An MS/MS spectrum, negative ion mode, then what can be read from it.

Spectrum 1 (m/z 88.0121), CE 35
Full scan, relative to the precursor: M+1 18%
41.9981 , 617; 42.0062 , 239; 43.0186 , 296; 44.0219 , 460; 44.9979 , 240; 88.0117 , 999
Composition C3H3O3-; not identified further. What was isolated is the M+1 isotope of that ion. It comes off at 269 s.

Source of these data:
Source: Homo sapiens
Instrument: Thermo Orbitrap Fusion Lumos Tribrid
Method: HILIC negative
Material: bone marrow serum
Treatment: CD19 CAR T cell therapy
Time: day 28 after CAR T infusion
Clinical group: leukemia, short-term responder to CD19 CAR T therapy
Sample: sample source: Bone marrow serum
Study: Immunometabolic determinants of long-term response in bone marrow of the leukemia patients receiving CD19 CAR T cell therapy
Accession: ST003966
